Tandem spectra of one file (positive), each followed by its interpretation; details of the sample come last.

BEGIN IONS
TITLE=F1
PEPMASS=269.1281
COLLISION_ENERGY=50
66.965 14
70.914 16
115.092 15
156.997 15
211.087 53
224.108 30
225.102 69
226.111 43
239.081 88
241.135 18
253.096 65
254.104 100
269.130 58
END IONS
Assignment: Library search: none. Ranked ion formulas (unconfirmed): C16H17N2O2+, score 0.87. The first would be C16H16N2O2 as [M+H]+. If C16H17N2O2+: peaks explained: 253.096 C15H13N2O2+, 239.081 C14H11N2O2+, 225.102 C14H13N2O+, 211.087 C13H11N2O+. Retention 0.8 min.

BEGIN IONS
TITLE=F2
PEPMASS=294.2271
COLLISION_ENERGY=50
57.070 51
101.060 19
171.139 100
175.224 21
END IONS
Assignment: Composition C14H32NO5+; not identified further. Much of the strong signal is not assigned to this ion. Retention 0.8 min.

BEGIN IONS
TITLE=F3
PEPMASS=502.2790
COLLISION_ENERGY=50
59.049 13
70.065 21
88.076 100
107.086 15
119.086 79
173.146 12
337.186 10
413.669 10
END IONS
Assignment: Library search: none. Ranked ion formulas (unconfirmed): C28H40NO7+, score 0.80. If C28H40NO7+: main product ions: 119.086 C9H11+, 107.086 C8H11+, 88.076 C4H10NO+, 70.065 C4H8N+, 59.049 C3H7O+. Retention 0.8 min.

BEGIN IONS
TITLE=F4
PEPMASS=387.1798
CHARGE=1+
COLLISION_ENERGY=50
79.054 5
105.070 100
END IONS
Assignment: Best ion formula, uncertain: C22H27O6+. Confidence 0.86. Retention 0.8 min.
Annotated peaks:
m/z 105.070 C8H9+
m/z 79.054 C6H7+

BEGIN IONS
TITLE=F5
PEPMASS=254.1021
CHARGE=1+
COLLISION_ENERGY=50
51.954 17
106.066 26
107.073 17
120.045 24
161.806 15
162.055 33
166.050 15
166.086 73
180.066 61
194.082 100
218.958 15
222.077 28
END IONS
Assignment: C12H16NO5+; most likely C12H15NO5 as [M+H]+. No structure assigned. Confidence 0.76. Retention 0.8 min.
Annotated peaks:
m/z 222.077 C11H12NO4+ loss of CH4O
m/z 194.082 C10H12NO3+ loss of C2H4O2
m/z 180.066 C9H10NO3+ loss of C3H6O2
m/z 166.086 C9H12NO2+ loss of C3H4O3
m/z 166.050 C8H8NO3+ loss of C4H8O2
m/z 162.055 C9H8NO2+ loss of C3H8O3
m/z 120.045 C7H6NO+
m/z 107.073 C7H9N+•
m/z 106.066 C7H8N+
Candidates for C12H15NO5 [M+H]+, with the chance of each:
COC(=O)CCc1c(C=O)[nH]c(C(=O)OC)c1C 0.06
COC(=O)CCc1c[nH]c(C=O)c1CC(=O)OC 0.06
other 0.88

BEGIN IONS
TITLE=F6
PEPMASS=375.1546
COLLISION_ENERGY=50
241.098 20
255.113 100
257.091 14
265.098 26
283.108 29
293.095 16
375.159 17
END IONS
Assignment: C19H23N2O6+; most likely C19H22N2O6 as [M+H]+. No structure assigned. Confidence 0.86. Retention 0.8 min.
Annotated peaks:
m/z 375.159 C19H23N2O6+ precursor
m/z 283.108 C16H15N2O3+ loss of C3H8O3
m/z 255.113 C15H15N2O2+

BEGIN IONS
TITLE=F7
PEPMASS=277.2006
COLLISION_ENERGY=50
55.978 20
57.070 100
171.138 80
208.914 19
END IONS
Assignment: C14H29O5+; most likely C14H28O5 as [M+H]+. No structure assigned. Confidence 0.72. Retention 0.8 min.
Annotated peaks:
m/z 171.138 C10H19O2+
m/z 57.070 C4H9+
Candidates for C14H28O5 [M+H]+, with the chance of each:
2-[2-(2-hydroxyethoxy)ethoxy]ethyl 2-ethylhexanoate, CCCCC(CC)C(=O)OCCOCCOCCO 0.30
2-[2-(2-hydroxyethoxy)ethoxy]ethyl 6-methylheptanoate, CC(C)CCCCC(=O)OCCOCCOCCO 0.07
2-[2-(2-hydroxyethoxy)ethoxy]ethyl octanoate, CCCCCCCC(=O)OCCOCCOCCO 0.07
other 0.56

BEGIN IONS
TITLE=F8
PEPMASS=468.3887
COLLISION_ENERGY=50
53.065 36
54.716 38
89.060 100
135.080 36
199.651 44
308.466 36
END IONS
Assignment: Best ion formula, uncertain: C24H54NO7+. A better scan would help confirm this. Much of the strong signal is not assigned to this ion. Retention 0.8 min.

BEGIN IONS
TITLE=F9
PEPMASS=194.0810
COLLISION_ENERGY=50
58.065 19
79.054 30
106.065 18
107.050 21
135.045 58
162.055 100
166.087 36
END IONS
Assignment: C10H12NO3+; most likely C10H11NO3 as [M+H]+. No structure assigned. Confidence 0.80. Retention 0.8 min.
Annotated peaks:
m/z 166.087 C9H12NO2+ loss of CO
m/z 162.055 C9H8NO2+ loss of CH4O
m/z 135.045 C8H7O2+ loss of C2H5NO
m/z 107.050 C7H7O+ loss of C3H5NO2
m/z 106.065 C7H8N+ loss of C3H4O3
m/z 79.054 C6H7+
m/z 58.065 C3H8N+

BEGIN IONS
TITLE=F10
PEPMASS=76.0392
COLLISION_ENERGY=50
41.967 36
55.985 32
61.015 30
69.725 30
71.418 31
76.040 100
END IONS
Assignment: Best ion formula, uncertain: C2H6NO2+. Retention 0.8 min.

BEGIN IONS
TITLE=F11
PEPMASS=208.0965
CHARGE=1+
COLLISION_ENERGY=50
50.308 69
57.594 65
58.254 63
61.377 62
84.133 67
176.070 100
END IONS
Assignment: Composition C11H14NO3+; not identified further. A better scan would help confirm this. Much of the strong signal is not assigned to this ion. Retention 0.8 min.

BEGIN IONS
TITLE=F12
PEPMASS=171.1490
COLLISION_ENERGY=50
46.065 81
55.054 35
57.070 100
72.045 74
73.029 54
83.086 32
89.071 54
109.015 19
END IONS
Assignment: Tentatively 3-Cyclohexyl-1,1-dimethylurea, CN(C)C(=O)NC1CCCCC1 (C9H18N2O, [M+H]+). Confidence 0.52. Retention 0.8 min.
Annotated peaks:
m/z 89.071 C3H9N2O+ loss of C6H10
m/z 83.086 C6H11+ loss of C3H8N2O
m/z 72.045 C3H6NO+ loss of C6H13N
m/z 57.070 C4H9+
m/z 55.054 C4H7+
m/z 46.065 C2H8N+
Candidates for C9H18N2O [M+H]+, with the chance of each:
3-Cyclohexyl-1,1-dimethylurea, CN(C)C(=O)NC1CCCCC1 0.52
N,N,4,4,6-pentamethyl-5,6-dihydro-1,3-oxazin-2-amine, CC1CC(C)(C)N=C(N(C)C)O1 0.05
other 0.43

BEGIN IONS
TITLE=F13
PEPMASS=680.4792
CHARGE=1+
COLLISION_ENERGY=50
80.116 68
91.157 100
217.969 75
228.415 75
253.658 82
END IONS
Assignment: Composition C42H67NO4P+; not identified further. A better scan would help confirm this. Much of the strong signal is not assigned to this ion. Retention 0.8 min.

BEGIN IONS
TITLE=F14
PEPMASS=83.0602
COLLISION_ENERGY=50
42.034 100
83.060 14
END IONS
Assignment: Composition C4H7N2+; not identified further. A better scan would help confirm this. Confidence 0.98. Retention 0.8 min.
Annotated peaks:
m/z 83.060 C4H7N2+ precursor
m/z 42.034 C2H4N+ loss of C2H3N

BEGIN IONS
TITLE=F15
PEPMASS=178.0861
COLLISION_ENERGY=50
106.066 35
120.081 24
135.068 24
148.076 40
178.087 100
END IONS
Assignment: C10H12NO2+; most likely C10H11NO2 as [M+H]+. No structure assigned. Confidence 0.73. Retention 0.8 min.
Annotated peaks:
m/z 178.087 C10H12NO2+ precursor
m/z 148.076 C9H10NO+ loss of CH2O
m/z 135.068 C8H9NO+•
m/z 120.081 C8H10N+ loss of C2H2O2
m/z 106.066 C7H8N+ loss of C3H4O2

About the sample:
Organism or sample type: Homo sapiens (uninfected)
Mass spectrometer: Thermo Orbitrap Exploris 240
This injection: material: red blood cells; health: uninfected; time: 8 h; treatment: vehicle (DMSO); chromatography: HILIC; Atlantis Premier BEH Z-HILIC (100 x 2.1mm, 1.7um)
Project: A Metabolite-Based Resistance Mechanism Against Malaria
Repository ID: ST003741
